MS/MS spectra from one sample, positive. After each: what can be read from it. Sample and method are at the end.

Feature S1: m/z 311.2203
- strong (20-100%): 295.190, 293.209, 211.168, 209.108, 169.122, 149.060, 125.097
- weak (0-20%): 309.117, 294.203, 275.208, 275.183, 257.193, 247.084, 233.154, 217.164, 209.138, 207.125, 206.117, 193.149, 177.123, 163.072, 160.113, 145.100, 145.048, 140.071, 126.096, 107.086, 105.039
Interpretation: Mass differences fit H2O to 293.209. Fragments: 295.190 C17H27O4+, 293.209 C18H29O3+. Best ion formula, uncertain: C18H31O4+. tR 231 s.

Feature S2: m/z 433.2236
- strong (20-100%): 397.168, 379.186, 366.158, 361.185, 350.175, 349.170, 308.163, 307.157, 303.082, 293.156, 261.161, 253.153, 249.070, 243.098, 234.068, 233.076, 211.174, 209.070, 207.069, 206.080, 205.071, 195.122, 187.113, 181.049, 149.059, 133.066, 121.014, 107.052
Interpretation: The ion is C24H33O7+. A better scan would help confirm this. tR 217 s.

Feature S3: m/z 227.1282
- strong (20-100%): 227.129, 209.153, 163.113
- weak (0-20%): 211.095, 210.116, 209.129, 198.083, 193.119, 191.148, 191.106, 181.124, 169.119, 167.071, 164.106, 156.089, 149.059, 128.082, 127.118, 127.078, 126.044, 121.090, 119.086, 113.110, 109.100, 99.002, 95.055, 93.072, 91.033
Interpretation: Mass differences fit CH2O2 to 181.124, CH2O2 + H2O to 163.113. The ion is C12H19O4+. A better scan would help confirm this. tR 221 s.

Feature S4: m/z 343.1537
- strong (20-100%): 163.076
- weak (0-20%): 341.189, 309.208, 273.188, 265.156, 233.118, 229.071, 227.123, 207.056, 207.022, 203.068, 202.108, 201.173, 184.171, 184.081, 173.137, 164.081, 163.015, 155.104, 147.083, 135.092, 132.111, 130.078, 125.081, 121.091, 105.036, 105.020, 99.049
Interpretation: Peaks explained: 265.156 C19H21O+, 163.076 C10H11O2+, 105.020 C3H5O4+. Tentatively Di(propylene glycol) dibenzoate, CC(COCC(C)OC(=O)c1ccccc1)OC(=O)c1ccccc1 (C20H22O5, [M+H]+). Confidence 0.54. tR 227 s.
Chance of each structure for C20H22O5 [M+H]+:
  Di(propylene glycol) dibenzoate, CC(COCC(C)OC(=O)c1ccccc1)OC(=O)c1ccccc1: 0.54
  2-(2-benzoyloxypropoxy)propyl benzoate, CC(COC(=O)c1ccccc1)OCC(C)OC(=O)c1ccccc1: 0.04
  other: 0.42

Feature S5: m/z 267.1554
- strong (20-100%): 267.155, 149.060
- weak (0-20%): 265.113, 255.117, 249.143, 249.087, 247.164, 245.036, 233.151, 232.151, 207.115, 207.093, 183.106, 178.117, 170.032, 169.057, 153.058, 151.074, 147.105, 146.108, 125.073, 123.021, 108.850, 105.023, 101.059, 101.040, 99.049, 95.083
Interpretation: Tentative formulas, best first: C10H23N2O6+ (score 0.11, explains 48%). tR 214 s.

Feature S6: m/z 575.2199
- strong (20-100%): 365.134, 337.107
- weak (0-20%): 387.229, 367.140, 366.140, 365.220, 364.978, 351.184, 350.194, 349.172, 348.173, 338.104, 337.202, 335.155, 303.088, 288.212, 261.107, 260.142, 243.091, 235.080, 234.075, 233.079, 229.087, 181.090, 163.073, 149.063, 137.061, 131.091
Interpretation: Likely formula C31H36O9 ([M+Na]+, ion C31H36NaO9+). A better scan would help confirm this. Confidence 0.71. tR 220 s.

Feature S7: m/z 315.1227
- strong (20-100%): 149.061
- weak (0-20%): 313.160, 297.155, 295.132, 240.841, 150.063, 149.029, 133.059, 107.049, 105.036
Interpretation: Likely Diethylene glycol dibenzoate, O=C(OCCOCCOC(=O)c1ccccc1)c1ccccc1 (C18H18O5, [M+H]+). Class: Benzene and substituted derivatives. A better scan would help confirm this. Confidence 0.84. tR 221 s.
Chance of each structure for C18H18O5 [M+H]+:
  Diethylene glycol dibenzoate, O=C(OCCOCCOC(=O)c1ccccc1)c1ccccc1: 0.84
  other: 0.16

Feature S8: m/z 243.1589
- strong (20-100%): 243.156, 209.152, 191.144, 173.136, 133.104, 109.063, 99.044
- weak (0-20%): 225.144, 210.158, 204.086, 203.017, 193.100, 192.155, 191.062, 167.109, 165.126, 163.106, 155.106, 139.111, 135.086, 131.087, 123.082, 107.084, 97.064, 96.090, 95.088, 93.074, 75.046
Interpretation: Best ion formula, uncertain: C13H23O4+. A better scan would help confirm this. tR 222 s.

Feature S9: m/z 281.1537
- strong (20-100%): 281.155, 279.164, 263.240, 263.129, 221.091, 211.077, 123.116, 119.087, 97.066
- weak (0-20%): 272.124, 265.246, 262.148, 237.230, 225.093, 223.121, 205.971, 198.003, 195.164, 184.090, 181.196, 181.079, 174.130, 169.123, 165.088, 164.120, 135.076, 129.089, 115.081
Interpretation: Mass differences fit C4H8 to 225.093. Best ion formula, uncertain: C19H21O2+. A better scan would help confirm this. Much of the strong signal is not assigned to this ion. tR 219 s.

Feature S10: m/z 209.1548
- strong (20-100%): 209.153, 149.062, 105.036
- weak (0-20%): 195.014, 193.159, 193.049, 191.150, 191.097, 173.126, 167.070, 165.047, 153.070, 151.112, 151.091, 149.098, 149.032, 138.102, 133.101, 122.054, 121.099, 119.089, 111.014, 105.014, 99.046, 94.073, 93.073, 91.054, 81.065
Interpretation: Best ion formula, uncertain: C13H21O2+. A better scan would help confirm this. Much of the strong signal is not assigned to this ion. tR 218 s.

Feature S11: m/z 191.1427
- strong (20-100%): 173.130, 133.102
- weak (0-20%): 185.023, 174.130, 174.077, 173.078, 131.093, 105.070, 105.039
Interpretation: Peaks explained: 133.102 C10H13+, 105.070 C8H9+. Best ion formula, uncertain: C13H19O+. tR 222 s.

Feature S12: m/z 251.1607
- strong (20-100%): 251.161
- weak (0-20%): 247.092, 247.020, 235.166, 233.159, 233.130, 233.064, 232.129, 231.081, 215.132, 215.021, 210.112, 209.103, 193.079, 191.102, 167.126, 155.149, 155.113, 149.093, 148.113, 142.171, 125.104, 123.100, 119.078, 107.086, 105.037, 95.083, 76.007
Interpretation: Small ions: 148.113 C10H14N+, 107.086 C8H11+. tR 231 s.

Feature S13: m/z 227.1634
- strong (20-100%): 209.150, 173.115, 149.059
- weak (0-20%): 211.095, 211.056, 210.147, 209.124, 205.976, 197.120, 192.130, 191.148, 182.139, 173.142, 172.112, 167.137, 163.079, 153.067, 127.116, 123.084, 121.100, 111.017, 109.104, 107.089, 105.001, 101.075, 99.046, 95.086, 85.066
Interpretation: Best ion formula, uncertain: C13H23O3+. A better scan would help confirm this. Much of the strong signal is not assigned to this ion. tR 226 s.

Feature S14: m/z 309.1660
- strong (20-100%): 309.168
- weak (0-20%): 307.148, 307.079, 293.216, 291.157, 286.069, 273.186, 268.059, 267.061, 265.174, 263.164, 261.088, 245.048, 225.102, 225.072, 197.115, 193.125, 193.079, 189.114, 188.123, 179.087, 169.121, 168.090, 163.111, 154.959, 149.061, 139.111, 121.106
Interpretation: Mass differences fit H2O to 291.157, C6H10O4 to 163.111. Tentative formulas, best first: C12H25N2O7+ (score 0.33, explains 49%). tR 213 s.

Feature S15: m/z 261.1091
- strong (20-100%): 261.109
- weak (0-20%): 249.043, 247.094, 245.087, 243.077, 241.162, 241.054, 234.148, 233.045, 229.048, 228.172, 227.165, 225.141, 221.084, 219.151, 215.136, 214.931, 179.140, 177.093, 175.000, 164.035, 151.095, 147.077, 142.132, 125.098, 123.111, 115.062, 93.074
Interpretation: Best ion formula, uncertain: C13H18NaO4+. This ion alone may not settle the call. tR 214 s.

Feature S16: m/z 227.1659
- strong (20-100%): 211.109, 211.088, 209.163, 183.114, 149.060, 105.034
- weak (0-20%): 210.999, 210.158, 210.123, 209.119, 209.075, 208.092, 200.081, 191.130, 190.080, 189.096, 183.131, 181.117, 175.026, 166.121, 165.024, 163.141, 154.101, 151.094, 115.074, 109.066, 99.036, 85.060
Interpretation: Best ion formula, uncertain: C13H23O3+. A better scan would help confirm this. Much of the strong signal is not assigned to this ion. tR 227 s.

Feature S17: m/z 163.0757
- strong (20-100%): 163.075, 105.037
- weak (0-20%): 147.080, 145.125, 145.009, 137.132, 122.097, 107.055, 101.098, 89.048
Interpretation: The ion is C10H11O2+. A better scan would help confirm this. tR 221 s.

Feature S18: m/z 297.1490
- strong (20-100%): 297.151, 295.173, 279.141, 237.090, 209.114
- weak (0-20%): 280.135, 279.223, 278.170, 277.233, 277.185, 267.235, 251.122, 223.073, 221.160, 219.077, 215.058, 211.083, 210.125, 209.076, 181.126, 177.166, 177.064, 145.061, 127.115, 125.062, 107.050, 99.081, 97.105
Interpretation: Mass differences fit H2O to 279.141. Fragment formulas: 279.141 C19H19O2+, 237.090 C16H13O2+, 223.073 C15H11O2+, 107.050 C7H7O+. Best ion formula, uncertain: C19H21O3+. tR 231 s.

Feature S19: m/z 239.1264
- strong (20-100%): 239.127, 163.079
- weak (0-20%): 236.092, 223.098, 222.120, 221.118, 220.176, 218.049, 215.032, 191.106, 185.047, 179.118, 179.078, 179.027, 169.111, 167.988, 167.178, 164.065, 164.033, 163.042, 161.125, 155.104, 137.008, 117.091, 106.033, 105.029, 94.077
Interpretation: Mass differences fit H2O to 221.118. Best ion formula, uncertain: C13H19O4+. A better scan would help confirm this. Much of the strong signal is not assigned to this ion. tR 234 s.

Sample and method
Source: Homo sapiens
Acquired on: maXis
Extract: 80% methanol
Method: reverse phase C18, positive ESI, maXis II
Material: skin swab
Clinical group: deceased
Treatment: decomposition of donor body outdoors
Study: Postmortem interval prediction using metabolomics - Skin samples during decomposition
